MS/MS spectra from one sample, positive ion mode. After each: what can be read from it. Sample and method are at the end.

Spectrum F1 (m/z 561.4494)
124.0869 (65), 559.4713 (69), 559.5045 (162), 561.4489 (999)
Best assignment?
Tentative composition C33H62NaO5+. This scan alone may not settle the call. It comes off at 23.8 min.

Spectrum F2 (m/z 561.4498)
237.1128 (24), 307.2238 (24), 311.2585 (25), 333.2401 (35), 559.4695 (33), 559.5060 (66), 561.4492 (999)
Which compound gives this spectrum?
Tentative composition C33H62NaO5+. This scan alone may not settle the call. It comes off at 23.9 min.

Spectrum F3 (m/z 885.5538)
431.1860 (109), 432.1923 (92, C25H26N3O4+), 433.2386 (117), 434.2422 (55), 445.2032 (139), 446.2079 (108, C26H28N3O4+), 447.2174 (118), 459.2178 (216), 460.2252 (386, C27H30N3O4+), 461.2323 (290), 462.2365 (75), 505.2224 (160), 506.2270 (48), 519.2383 (56, C32H31N4O3+), 533.2546 (418, C33H33N4O3+), 534.2584 (159), 592.2667 (54, C35H36N4O5+•), 593.2753 (310, C35H37N4O5+), 594.2789 (98), 867.5410 (116, C55H71N4O5+ (loss of H2O)), 868.5461 (60), 885.5524 (999, C55H73N4O6+ (precursor))
Best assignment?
Likely formula C55H72N4O6 ([M+H]+, ion C55H73N4O6+). Class: Tetrapyrroles and derivatives. It comes off at 23.9 min.

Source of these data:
Organism: Pseudo-nitzschia multistriata
MS platform: Bruker Daltonics maXis series
Run details: medium: artificial sea water; material: cell pellet endo-metabolites
Project: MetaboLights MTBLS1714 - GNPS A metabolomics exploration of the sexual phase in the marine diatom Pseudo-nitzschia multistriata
